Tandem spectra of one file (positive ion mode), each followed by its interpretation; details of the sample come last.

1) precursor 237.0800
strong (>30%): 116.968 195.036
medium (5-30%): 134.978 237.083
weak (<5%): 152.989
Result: Reads as calcium adduct ion (CaC8H21O3S+). Retention 63.5 min.

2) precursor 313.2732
strong (>30%): 313.274 [precursor]
medium (5-30%): 95.086 [C7H11+] 109.101 [C8H13+] 257.247 [C16H33O2+ (loss of C3H4O)]
weak (<5%): 97.101 [C7H13+] 103.075 [C5H11O2+] 111.117 [C8H15+] 123.117 [C9H15+] 137.132 [C10H17+] 239.237 [C16H31O+ (loss of C3H6O2)]
Result: Probably MG 16:0, C19H38O4, as [M+H-H2O]+. Retention 63.6 min.

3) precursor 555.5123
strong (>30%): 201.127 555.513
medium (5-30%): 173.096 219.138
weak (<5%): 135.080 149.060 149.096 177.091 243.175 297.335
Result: Tentative formulas, best first: C38H67O2+ (score 0.88, explains 92%). Assuming C38H67O2+: fragments: 219.138 C14H19O2+, 201.127 C14H17O+, 173.096 C12H13O+. Retention 63.7 min.

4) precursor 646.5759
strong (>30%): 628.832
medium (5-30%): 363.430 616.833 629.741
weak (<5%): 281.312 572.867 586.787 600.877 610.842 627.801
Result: Likely inorganic or metal-containing ion. Retention 63.7 min.

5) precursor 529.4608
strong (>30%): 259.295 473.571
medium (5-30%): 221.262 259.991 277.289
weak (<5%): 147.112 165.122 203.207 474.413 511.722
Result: The ion is C35H61O3+. A better scan would help confirm this. Much of the strong signal is not assigned to this ion. Retention 63.7 min.

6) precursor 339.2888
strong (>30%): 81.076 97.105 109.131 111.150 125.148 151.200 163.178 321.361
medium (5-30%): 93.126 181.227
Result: The ion is C21H39O3+. A better scan would help confirm this. Retention 63.8 min.

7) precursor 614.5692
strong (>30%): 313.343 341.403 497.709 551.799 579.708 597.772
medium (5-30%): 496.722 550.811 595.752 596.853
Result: Ion formula probably C37H76NO5+. Much of the strong signal is not assigned to this ion. Retention 63.8 min.

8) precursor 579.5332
strong (>30%): 95.086 [C7H11+] 97.101 [C7H13+] 109.101 [C8H13+] 123.117 [C9H15+]
medium (5-30%): 111.117 [C8H15+] 137.133 [C10H17+] 151.148 [C11H19+] 239.237 [C16H31O+] 579.534 [precursor]
weak (<5%): 267.268 [C18H35O+]
Result: Ion formula probably C37H71O4+. Retention 63.8 min.

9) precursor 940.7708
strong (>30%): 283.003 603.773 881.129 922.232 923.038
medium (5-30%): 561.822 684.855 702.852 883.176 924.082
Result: Ion formula probably C55H107NO8P+. Retention 63.8 min.

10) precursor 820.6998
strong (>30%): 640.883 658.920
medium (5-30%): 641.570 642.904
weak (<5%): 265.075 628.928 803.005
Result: The ion is C50H94NO7+. A better scan would help confirm this. Much of the strong signal is not assigned to this ion. Retention 63.9 min.

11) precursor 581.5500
strong (>30%): 95.086 [C7H11+] 97.101 [C7H13+] 109.101 [C8H13+] 123.117 [C9H15+]
medium (5-30%): 96.089 110.105 111.117 [C8H15+] 137.132 [C10H17+] 239.237 [C16H31O+] 240.240
Result: Ion formula probably C37H73O4+. A better scan would help confirm this. Retention 63.9 min.

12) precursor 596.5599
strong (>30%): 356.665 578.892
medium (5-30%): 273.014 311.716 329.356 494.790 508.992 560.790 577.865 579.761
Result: Ion formula probably C37H74NO4+. A better scan would help confirm this. Retention 64.0 min.

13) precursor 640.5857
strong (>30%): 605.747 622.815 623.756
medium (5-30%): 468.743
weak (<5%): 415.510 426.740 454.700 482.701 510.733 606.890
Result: Ion formula probably C39H78NO5+. Much of the strong signal is not assigned to this ion. Retention 64.0 min.

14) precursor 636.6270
strong (>30%): 284.295 [C18H38NO+] 618.618 [C41H80NO2+ (loss of H2O)]
medium (5-30%): 266.284 [C18H36N+] 302.305 [C18H40NO2+] 600.608 [C41H78NO+ (loss of 2 H2O)]
weak (<5%): 95.086 109.101 252.268 270.279 [C17H36NO+] 352.358
Result: A weak lead: Cer 41:1;O2, C41H81NO3, [M+H]+. Retention 64.0 min.

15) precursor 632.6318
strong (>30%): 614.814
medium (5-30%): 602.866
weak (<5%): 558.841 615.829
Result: The ion is C42H82NO2+. A better scan would help confirm this. Much of the strong signal is not assigned to this ion. Retention 64.0 min.

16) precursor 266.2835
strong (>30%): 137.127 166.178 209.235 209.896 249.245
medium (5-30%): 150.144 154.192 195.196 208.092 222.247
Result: Ion formula probably C18H36N+. Much of the strong signal is not assigned to this ion. Retention 64.0 min.

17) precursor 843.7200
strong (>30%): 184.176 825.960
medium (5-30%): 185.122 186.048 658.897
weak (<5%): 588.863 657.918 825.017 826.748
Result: Ion formula probably C49H98N2O6P+. The selected precursor is its M+2 isotope peak. Retention 64.1 min.

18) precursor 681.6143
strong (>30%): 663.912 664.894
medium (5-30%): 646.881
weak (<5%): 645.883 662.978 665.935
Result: Ion formula probably C41H81N2O5+. Another ion of the same compound would help confirm this. Much of the strong signal is not assigned to this ion. Retention 64.1 min.

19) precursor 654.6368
strong (>30%): 264.269 [C18H34N+] 282.279 [C18H36NO+] 300.290 [C18H38NO2+] 636.629 [C41H82NO3+ (loss of H2O)]
medium (5-30%): 265.253 [C18H33O+] 318.301 [C18H40NO3+] 354.373 [C23H48NO+] 618.618 [C41H80NO2+ (loss of 2 H2O)]
weak (<5%): 95.086 252.269 [C17H34N+]
Result: Probably Cer 41:0;O3, C41H83NO4, as [M+H]+. Retention 64.1 min.

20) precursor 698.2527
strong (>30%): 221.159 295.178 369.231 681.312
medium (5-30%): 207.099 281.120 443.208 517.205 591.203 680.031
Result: Likely siloxane background ion. A better scan would help confirm this. Retention 64.1 min.

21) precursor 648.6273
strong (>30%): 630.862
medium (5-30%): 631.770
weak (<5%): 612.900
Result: The ion is C42H82NO3+. A better scan would help confirm this. Much of the strong signal is not assigned to this ion. Retention 64.2 min.

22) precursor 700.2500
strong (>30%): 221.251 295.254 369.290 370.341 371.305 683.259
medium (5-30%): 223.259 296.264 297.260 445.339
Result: Likely siloxane background ion. A better scan would help confirm this. Retention 64.2 min.

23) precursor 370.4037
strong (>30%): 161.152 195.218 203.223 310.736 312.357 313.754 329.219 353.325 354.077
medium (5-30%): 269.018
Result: The ion is C24H52NO+. A better scan would help confirm this. Much of the strong signal is not assigned to this ion. Retention 64.2 min.

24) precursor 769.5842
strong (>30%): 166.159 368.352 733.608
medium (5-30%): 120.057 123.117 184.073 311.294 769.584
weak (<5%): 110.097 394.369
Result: Neutral losses: HCl to 733.608. Small ions: 166.159 C11H20N+, 123.117 C9H15+. Retention 64.2 min.

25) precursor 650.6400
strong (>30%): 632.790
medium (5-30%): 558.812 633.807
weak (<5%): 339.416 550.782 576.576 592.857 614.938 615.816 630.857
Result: Ion formula probably C42H84NO3+. A better scan would help confirm this. Much of the strong signal is not assigned to this ion. Retention 64.2 min.

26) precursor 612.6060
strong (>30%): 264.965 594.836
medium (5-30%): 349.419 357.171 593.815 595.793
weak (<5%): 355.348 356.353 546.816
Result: Likely inorganic or metal-containing ion. Retention 64.2 min.

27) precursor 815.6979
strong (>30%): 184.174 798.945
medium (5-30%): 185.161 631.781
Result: Ion formula probably C47H96N2O6P+. Much of the strong signal is not assigned to this ion. Retention 64.3 min.

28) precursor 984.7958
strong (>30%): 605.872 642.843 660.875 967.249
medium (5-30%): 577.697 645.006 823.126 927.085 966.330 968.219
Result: Ion formula probably C64H106NO6+. A better scan would help confirm this. Much of the strong signal is not assigned to this ion. Retention 64.4 min.

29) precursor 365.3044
strong (>30%): 95.086 [C7H11+] 365.305 [precursor]
medium (5-30%): 93.070 [C7H9+] 97.101 [C7H13+] 107.086 [C8H11+] 109.101 [C8H13+] 121.101 [C9H13+] 123.117 [C9H15+] 135.117 [C10H15+] 291.268 [C20H35O+ (loss of C3H6O2)]
Result: A weak lead: MG 20:2, C23H42O4, [M+H-H2O]+. Retention 64.4 min.

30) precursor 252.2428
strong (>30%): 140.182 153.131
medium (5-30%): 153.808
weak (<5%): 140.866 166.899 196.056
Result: The ion is C15H30N3+. A better scan would help confirm this. Much of the strong signal is not assigned to this ion. Retention 64.5 min.

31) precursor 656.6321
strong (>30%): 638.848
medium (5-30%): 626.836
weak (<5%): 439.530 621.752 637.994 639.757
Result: Ion formula probably C44H82NO2+. A better scan would help confirm this. Much of the strong signal is not assigned to this ion. Retention 64.5 min.

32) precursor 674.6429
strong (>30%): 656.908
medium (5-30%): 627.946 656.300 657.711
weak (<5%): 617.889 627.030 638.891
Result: The ion is C44H84NO3+. A better scan would help confirm this. Much of the strong signal is not assigned to this ion. Retention 64.6 min.

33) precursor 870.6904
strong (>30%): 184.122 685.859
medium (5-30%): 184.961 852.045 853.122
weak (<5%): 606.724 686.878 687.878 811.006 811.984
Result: Ion formula probably C50H97NO8P+. A better scan would help confirm this. Much of the strong signal is not assigned to this ion. Retention 64.7 min.

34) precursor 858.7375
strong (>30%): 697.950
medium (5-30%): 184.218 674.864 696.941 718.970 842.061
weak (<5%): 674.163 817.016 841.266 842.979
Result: Ion formula probably C50H100NO9+. A better scan would help confirm this. Much of the strong signal is not assigned to this ion. Retention 64.7 min.

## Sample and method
Organism: Homo sapiens
Acquired on: LTQ Orbitrap Velos
Study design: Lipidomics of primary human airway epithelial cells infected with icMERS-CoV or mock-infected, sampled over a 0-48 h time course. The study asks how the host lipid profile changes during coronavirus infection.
Sample metadata: method: lipidomics LC-MS/MS positive mode, HSS T3 column, LTQ Orbitrap Velos; material: primary human airway epithelial cells; treatment: mock infection; time: 48 h
Data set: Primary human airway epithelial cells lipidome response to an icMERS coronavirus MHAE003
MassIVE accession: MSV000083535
